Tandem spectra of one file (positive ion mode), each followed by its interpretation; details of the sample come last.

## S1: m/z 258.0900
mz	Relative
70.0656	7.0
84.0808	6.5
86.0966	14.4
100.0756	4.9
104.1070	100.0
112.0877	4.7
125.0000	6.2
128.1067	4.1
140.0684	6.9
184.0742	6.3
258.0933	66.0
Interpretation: Low-mass fragments fit 104.1070 C5H14NO+, 86.0966 C5H12N+, 84.0808 C5H10N+, 70.0656 C4H8N+. Possible markers: 104.1070 (choline). Eluted at 32 s.

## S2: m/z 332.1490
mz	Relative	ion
55.0549	3.0	C4H7+
70.0655	3.7	C4H8N+
75.0459	2.8
84.0809	12.5	C5H10N+
86.0967	6.2	C5H12N+
90.9545	2.8
101.0597	5.5	C5H9O2+
129.1025	4.5
157.1342	3.1
189.1203	2.8
201.0794	4.0	C12H11NO2+•
232.0973	21.1	C13H14NO3+
246.1130	5.4	C14H16NO3+ (C4H6O2 lost)
297.7819	3.2
332.1491	100.0	C18H22NO5+ precursor
Interpretation: Best ion formula, uncertain: C18H22NO5+. A better scan would help confirm this. Eluted at 33 s.
Possible structures for C18H21NO5 [M+H]+ (probability): 0.24 Undulatine, COc1c2c(cc3c1OCO3)C13CCN(C2)C1CC(OC)C1OC13 | 0.76 not listed

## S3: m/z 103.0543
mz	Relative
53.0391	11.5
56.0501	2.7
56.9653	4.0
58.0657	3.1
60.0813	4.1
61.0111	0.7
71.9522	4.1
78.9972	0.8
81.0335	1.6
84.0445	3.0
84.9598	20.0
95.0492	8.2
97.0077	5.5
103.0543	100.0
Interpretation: The ion is C8H7+. A better scan would help confirm this. Eluted at 33 s.

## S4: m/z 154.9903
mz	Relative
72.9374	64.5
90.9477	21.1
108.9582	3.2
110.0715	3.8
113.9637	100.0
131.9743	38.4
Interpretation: Likely inorganic or metal-containing ion. Eluted at 33 s.

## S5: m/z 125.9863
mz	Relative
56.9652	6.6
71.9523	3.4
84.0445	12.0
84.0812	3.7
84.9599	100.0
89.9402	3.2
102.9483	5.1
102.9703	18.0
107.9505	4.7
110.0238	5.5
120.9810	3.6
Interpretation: Likely calcium adduct ion: CaC3H4NO2+. Eluted at 34 s.

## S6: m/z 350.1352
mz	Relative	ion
70.0656	3.8
86.0965	19.4	C5H12N+
100.9764	3.1
104.1070	100.0	C5H14NO+
124.8948	3.1
145.0861	20.3	C7H13O3+
146.9819	22.5	C2H5NaO4P+
210.1585	4.0
285.9070	3.4
286.2338	3.4
291.0604	54.4	C9H17NaO7P+ (C3H9N lost)
Interpretation: Tentatively the lipid LPC 4:0 (C12H26NO7P, [M+Na]+). This ion alone may not settle the call. Eluted at 34 s.

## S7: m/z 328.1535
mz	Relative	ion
70.0654	5.4	C4H8N+
84.0809	16.9	C5H10N+
86.0964	16.0	C5H12N+
96.0176	3.6
104.1071	91.7	C5H14NO+
124.9999	4.7	C2H6O4P+
166.0865	4.4	C9H12NO2+
184.0733	100.0	C5H15NO4P+
Interpretation: Tentatively the lipid LPC 4:0 (C12H26NO7P, [M+H]+). Eluted at 35 s.

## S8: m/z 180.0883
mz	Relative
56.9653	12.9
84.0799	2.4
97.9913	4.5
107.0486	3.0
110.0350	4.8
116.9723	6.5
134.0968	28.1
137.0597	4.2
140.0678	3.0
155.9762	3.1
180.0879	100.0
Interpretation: Low-mass fragments fit 134.0968 C9H12N+, 110.0350 C4H4N3O+. Eluted at 35 s.

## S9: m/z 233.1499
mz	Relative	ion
56.0501	5.2	C3H6N+
74.0603	100.0	C3H8NO+
84.0805	3.5
84.9599	5.7
86.0966	18.8	C5H12N+
132.1019	16.4	C6H14NO2+
187.1446	4.9	C9H19N2O2+ (CH2O2 lost)
233.1499	4.4	C10H21N2O4+ precursor
Interpretation: Ion C10H21N2O4+, likely [M+H]+ of C10H20N2O4; structure open. Class: Carboxylic acids and derivatives. Eluted at 36 s.
Possible structures for C10H20N2O4 [M+H]+ (probability): 0.30 Threonylleucine, CC(C)CC(NC(=O)C(N)C(C)O)C(=O)O | 0.10 Thr-Ile, CCC(C)C(NC(=O)C(N)C(C)O)C(=O)O | 0.60 not listed

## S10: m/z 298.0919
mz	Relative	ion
58.0610	5.3
72.9491	6.6
84.0809	10.6	C5H10N+
86.0964	7.5	C5H12N+
166.0869	6.5	C9H12NO2+
192.0287	73.4	C9H6NO4+
218.0459	25.1
232.0607	15.5	C12H10NO4+ (CH6O3 lost)
234.1125	25.8
244.0611	14.6	C13H10NO4+ (3 H2O lost)
262.0707	60.1	C13H12NO5+ (2 H2O lost)
262.1096	7.6
280.1194	14.7
298.0924	100.0	C13H16NO7+ precursor
Interpretation: Best ion formula, uncertain: C13H16NO7+. A better scan would help confirm this. Eluted at 36 s.

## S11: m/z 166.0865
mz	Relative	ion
84.9598	48.5
102.9703	8.5
120.0808	100.0	C8H10N+ phenylalanine immonium
121.0842	5.6
142.9669	35.6
148.1124	5.3
166.0862	11.0	C9H12NO2+ precursor
Interpretation: [M+H]+ of C9H11NO2, probably Phenylalanine, NC(Cc1ccccc1)C(=O)O. Class: Carboxylic acids and derivatives. Eluted at 39 s.
Possible structures for C9H11NO2 [M+H]+ (probability): 0.86 Phenylalanine, NC(Cc1ccccc1)C(=O)O | 0.14 not listed

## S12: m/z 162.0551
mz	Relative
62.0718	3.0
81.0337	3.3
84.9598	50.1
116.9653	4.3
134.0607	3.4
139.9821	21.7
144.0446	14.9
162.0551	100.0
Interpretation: Best ion formula, uncertain: C9H8NO2+. Eluted at 41 s.

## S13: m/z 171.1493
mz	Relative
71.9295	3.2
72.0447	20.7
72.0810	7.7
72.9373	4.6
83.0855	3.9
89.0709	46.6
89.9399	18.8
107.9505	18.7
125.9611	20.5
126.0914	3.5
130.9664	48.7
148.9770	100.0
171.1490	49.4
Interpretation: Best ion formula, uncertain: C9H19N2O+. Much of the strong signal is not assigned to this ion. Eluted at 41 s.

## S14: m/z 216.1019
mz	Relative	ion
70.0655	3.6
96.0445	19.1	C5H6NO+
121.0648	100.0	C8H9O+ (C5H5NO lost)
157.0259	12.7
198.1132	10.7
216.1019	12.2	C13H14NO2+ precursor
Interpretation: Ion C13H14NO2+, likely [M+H]+ of C13H13NO2; structure open. Eluted at 42 s.

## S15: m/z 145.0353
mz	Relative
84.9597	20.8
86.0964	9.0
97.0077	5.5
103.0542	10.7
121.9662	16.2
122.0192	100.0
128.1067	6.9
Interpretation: No confident match or formula. Eluted at 43 s.

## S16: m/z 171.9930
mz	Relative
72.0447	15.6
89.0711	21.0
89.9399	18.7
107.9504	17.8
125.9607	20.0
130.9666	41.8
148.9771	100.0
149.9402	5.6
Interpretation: Likely inorganic or metal-containing ion. Eluted at 44 s.

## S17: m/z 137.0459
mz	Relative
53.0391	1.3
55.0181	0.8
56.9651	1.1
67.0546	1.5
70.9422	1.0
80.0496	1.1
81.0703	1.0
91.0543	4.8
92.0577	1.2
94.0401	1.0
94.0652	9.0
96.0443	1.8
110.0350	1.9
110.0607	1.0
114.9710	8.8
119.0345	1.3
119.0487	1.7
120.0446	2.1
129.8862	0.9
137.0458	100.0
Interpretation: The ion is C5H5N4O+. Eluted at 44 s.

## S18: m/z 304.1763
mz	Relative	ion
62.0730	4.4
92.0572	5.2
98.0604	9.2	C5H8NO+
103.1212	6.0
120.0814	6.4	C8H10N+
217.1339	30.6	C13H17N2O+ (C2H5N3O lost)
245.1283	100.0	C14H17N2O2+ (CH5N3 lost)
248.8267	5.9
287.1503	11.0	C15H19N4O2+ (NH3 lost)
304.1767	98.9	C15H22N5O2+ precursor
Interpretation: Likely N=C(N)NCCCC1NC(=O)C(Cc2ccccc2)NC1=O or a close isomer (C15H21N5O2, [M+H]+). Class: Carboxylic acids and derivatives. Eluted at 46 s.
Possible structures for C15H21N5O2 [M+H]+ (probability): 0.72 N=C(N)NCCCC1NC(=O)C(Cc2ccccc2)NC1=O | 0.28 not listed

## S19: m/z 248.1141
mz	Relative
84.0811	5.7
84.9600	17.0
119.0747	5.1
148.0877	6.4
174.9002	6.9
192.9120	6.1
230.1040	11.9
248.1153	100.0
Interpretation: Best ion formula, uncertain: C11H14N5O2+. A better scan would help confirm this. Eluted at 46 s.

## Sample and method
Source: Rattus
Instrument: Q Exactive
Preparation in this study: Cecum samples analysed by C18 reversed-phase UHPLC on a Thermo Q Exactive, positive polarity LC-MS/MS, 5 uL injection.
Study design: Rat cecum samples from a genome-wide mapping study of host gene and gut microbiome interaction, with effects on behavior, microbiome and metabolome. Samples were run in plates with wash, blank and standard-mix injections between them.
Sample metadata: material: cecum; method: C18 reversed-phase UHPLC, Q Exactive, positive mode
Data set: SEED - Rat Cecum
